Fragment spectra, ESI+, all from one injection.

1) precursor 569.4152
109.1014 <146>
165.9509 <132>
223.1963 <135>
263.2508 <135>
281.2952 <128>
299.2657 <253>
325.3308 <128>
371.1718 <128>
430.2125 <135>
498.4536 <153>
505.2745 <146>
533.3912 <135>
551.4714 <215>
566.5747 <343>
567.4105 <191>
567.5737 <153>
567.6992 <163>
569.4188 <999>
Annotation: Tentative composition C34H58NaO5+. This ion alone may not settle the call. Some main peaks are unassigned, so the spectrum may be mixed. RT = 343 s

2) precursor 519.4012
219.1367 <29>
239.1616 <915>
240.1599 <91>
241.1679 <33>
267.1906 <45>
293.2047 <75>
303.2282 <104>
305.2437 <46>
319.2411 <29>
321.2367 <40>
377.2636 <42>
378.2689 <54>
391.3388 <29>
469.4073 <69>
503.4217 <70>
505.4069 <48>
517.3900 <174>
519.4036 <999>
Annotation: Ranked ion formulas (unconfirmed): C27H55N2O7+, score 0.10. RT = 347 s

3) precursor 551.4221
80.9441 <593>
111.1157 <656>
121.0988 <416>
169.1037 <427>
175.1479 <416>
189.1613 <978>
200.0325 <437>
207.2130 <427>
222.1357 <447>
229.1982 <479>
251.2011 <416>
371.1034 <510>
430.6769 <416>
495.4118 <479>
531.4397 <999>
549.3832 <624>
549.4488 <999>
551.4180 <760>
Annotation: Tentative composition C40H55O+. This scan alone may not settle the call. RT = 350 s

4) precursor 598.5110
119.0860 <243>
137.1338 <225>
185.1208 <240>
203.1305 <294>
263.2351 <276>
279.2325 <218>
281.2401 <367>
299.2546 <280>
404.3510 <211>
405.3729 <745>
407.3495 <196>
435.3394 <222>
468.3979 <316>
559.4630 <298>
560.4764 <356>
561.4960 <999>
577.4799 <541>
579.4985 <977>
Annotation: Tentative composition C36H69O6+. The selected precursor is its M+1 isotope peak. RT = 353 s

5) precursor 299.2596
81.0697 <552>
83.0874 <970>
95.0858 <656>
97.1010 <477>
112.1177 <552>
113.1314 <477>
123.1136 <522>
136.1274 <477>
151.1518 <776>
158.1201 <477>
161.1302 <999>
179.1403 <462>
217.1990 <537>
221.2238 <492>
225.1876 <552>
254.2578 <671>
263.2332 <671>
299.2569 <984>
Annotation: Tentative composition C18H35O3+. RT = 357 s

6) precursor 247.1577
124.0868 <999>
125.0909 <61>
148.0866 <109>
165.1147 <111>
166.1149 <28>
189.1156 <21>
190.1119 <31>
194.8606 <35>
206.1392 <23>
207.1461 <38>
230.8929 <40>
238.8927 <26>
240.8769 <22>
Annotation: Ranked ion formulas (unconfirmed): C13H19N4O+, score 0.11. RT = 372 s

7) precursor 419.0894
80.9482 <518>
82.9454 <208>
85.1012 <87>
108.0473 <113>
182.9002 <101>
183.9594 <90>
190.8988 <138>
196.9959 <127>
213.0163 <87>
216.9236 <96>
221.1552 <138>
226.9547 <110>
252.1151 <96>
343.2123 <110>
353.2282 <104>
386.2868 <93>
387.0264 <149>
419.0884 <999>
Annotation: By mass alone: 85.1012 C6H13+. RT = 386 s

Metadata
Source: Homo sapiens
Mass spectrometer: maXis
Preparation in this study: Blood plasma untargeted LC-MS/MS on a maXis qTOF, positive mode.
Material: blood plasma
Treatment: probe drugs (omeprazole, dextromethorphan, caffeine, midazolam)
Time: 480 min after dosing
Clinical group: before antibiotics
Method: LC-MS/MS positive mode maXis
Data set: INN - Drug Metabolism Blood
